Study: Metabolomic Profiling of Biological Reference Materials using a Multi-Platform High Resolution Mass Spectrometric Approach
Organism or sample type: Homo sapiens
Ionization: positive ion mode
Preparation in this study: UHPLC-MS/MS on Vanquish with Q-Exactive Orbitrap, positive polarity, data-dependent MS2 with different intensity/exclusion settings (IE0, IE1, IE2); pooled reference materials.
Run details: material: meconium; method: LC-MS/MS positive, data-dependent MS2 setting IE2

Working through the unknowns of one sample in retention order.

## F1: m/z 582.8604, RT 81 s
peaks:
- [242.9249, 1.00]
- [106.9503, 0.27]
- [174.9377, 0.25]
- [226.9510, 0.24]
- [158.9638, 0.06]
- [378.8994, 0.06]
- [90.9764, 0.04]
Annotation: Likely inorganic or metal-containing ion. (p = 0.80)

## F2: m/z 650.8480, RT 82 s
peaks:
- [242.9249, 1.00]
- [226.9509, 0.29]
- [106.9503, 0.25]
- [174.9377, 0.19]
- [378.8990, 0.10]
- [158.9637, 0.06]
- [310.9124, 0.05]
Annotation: Likely inorganic or metal-containing ion. (p = 0.80)

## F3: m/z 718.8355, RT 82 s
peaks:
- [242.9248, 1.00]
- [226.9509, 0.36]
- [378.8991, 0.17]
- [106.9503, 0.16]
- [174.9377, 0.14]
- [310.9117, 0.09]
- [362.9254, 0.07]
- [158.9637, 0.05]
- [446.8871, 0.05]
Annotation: Reads as salt cluster ion (C10H10O20Na10K+). (p = 0.83)

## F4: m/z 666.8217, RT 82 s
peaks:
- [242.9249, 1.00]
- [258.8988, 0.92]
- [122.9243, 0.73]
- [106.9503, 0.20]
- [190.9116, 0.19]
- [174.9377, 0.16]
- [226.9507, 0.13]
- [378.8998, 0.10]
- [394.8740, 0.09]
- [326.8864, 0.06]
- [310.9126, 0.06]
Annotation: Likely inorganic or metal-containing ion. (p = 0.80)

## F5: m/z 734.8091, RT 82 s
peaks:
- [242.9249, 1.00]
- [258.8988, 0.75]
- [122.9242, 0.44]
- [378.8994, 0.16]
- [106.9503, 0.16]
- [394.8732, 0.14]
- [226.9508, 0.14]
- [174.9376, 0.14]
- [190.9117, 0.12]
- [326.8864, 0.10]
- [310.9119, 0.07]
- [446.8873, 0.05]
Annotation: Reads as salt cluster ion (C10O10F15Na4K2+). (p = 0.88)

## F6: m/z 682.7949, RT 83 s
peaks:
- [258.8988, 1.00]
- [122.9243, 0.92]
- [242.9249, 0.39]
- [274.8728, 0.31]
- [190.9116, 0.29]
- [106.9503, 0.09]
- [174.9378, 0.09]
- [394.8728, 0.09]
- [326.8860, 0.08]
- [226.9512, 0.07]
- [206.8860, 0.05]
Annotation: Likely inorganic or metal-containing ion. (p = 0.80)

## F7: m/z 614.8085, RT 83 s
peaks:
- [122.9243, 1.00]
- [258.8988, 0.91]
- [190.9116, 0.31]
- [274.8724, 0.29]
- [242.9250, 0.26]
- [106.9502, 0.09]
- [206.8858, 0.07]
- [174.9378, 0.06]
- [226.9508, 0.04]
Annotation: Likely inorganic or metal-containing ion. (p = 0.80)

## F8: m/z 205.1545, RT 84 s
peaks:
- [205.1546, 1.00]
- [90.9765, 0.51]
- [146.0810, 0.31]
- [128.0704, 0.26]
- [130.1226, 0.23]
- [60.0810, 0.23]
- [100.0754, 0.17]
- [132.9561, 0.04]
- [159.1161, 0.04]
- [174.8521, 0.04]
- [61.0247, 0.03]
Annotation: Composition C9H21N2O3+; not identified further. Likely class: Carboxylic acids and derivatives. (p = 0.99).
Peak formulas, by exact mass: 205.1546 precursor; 146.0810 C6H12NO3+ (loss of C3H9N); 130.1226 C7H16NO+ (loss of C2H5NO2); 128.0704 C6H10NO2+ (loss of C3H11NO); 100.0754 C5H10NO+; 60.0810 C3H10N+
Ranked candidates for C9H20N2O3 [M+H]+: 3-Hydroxy-N6,N6,N6-trimethyl-lysine, C[N+](C)(C)CCCC(O)C(N)C(=O)[O-]: 0.38; not listed: 0.62

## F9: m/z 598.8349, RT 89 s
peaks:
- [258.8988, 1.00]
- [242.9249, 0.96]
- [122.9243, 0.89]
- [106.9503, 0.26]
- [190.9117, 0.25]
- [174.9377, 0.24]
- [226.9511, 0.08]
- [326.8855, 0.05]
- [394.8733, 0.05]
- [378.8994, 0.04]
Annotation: Likely inorganic or metal-containing ion. (p = 0.80)

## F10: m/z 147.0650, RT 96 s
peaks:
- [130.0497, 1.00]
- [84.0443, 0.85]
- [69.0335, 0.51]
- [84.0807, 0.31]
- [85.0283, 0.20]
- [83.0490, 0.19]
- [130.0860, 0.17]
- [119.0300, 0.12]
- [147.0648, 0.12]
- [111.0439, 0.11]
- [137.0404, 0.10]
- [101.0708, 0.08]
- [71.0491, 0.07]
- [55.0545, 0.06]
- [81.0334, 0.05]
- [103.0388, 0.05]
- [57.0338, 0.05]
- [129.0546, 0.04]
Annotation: Precursor loses 2 H2O to 111.0439, CH2O2 + H2O to 83.0490. Small ions: 103.0388 C4H7O3+, 101.0708 C4H9N2O+, 85.0283 C4H5O2+, 84.0807 C5H10N+, 84.0443 C4H6NO+, 83.0490 C5H7O+, 81.0334 C5H5O+, 71.0491 C4H7O+, 69.0335 C4H5O+, 57.0338 C3H5O+, 55.0545 C4H7+. Commonly read as 84.0807 (lysine or pipecolate immonium), 84.0443 (glutamate or glutamine fragment), though other structures fit.

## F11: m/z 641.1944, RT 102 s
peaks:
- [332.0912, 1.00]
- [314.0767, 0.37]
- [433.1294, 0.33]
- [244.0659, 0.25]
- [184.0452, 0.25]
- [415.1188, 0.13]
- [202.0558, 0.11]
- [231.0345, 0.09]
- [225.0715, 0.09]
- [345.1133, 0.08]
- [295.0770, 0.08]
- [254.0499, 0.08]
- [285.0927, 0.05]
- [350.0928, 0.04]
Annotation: Candidate ion formulas, none certain: C24H38N2O16P+, score 0.10.

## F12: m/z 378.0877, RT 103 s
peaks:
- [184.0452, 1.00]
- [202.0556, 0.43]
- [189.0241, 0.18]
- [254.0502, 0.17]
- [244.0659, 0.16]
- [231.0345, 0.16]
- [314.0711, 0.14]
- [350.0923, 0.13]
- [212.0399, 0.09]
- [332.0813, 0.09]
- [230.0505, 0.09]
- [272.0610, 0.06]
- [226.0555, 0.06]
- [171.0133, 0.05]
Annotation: Precursor loses CO to 350.0923, CH2O2 + H2O to 314.0711, C6H8O6 to 202.0556.

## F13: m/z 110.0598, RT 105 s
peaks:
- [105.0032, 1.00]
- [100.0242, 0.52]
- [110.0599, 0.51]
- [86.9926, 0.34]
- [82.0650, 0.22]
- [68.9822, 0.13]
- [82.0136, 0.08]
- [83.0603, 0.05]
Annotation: Composition C6H8NO+; not identified further. A better scan would help confirm this. Much of the strong signal is not assigned to this ion.

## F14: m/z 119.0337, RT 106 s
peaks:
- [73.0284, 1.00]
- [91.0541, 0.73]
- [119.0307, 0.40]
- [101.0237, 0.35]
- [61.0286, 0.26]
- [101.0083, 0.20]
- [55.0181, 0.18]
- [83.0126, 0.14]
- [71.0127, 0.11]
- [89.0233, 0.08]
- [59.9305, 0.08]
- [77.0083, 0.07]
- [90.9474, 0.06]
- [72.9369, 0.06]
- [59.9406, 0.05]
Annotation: C4H7O4+; most likely C4H6O4 as [M+H]+. No structure assigned. A better scan would help confirm this. (p = 0.81).
Peak formulas, by exact mass: 101.0237 C4H5O3+ (loss of H2O); 89.0233 C3H5O3+ (loss of CH2O); 83.0126 C4H3O2+ (loss of 2 H2O); 73.0284 C3H5O2+ (loss of CH2O2); 71.0127 C3H3O2+ (loss of CH4O2); 61.0286 C2H5O2+ (loss of C2H2O2); 55.0181 C3H3O+ (loss of CH2O2 + H2O)

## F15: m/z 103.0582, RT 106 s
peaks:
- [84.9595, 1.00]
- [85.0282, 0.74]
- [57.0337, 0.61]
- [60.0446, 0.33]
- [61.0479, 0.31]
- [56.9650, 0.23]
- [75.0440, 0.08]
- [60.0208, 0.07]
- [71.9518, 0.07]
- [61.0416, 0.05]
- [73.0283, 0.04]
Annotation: C4H8NO2+; most likely C4H7NO2 as [M+H]+. No structure assigned. What was isolated is the M+1 isotope of that ion. (p = 0.71)

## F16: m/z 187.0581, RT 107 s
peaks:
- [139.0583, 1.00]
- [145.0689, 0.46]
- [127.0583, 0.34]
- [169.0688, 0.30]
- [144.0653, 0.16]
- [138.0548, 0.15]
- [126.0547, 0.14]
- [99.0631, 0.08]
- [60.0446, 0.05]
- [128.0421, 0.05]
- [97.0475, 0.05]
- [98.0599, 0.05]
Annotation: No confident match or formula.

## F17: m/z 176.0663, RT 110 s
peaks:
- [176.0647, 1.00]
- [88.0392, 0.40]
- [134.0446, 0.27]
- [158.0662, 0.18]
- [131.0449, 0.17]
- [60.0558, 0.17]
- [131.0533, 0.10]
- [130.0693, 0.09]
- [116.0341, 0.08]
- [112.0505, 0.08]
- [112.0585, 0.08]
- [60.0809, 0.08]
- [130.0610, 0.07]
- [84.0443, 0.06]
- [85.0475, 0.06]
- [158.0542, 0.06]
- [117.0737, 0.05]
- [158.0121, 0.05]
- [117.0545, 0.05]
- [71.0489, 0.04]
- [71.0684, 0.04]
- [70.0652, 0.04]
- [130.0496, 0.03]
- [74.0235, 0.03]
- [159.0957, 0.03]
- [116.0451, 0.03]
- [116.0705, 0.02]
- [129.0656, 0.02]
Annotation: Precursor loses CH3NO to 131.0449, CH2O2 to 130.0610, CH2O2 + H2O to 112.0505. Small ions: 130.0496 C5H8NO3+, 129.0656 C5H9N2O2+, 117.0545 C5H9O3+, 116.0341 C4H6NO3+, 112.0505 C4H6N3O+, 88.0392 C3H6NO2+, 84.0443 C4H6NO+, 74.0235 C2H4NO2+, 71.0489 C4H7O+, 70.0652 C4H8N+. Commonly read as 84.0443 (glutamate or glutamine fragment), though other structures fit.

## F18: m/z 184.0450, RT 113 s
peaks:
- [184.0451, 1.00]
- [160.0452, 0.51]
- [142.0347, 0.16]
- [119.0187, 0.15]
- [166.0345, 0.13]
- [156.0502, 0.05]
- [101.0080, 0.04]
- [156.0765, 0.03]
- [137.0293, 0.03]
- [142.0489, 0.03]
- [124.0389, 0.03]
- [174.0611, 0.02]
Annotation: Precursor loses H2O to 166.0345, C2H2O to 142.0347.

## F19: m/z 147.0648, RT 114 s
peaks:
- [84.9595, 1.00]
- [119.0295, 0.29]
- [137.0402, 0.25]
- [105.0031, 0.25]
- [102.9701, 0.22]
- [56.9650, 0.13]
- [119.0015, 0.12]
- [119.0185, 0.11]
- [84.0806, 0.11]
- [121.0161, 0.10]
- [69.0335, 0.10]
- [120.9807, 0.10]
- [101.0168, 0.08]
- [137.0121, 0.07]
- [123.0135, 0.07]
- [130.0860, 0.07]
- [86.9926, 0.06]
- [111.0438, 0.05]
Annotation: Small ions: 84.0806 C5H10N+, 69.0335 C4H5O+.
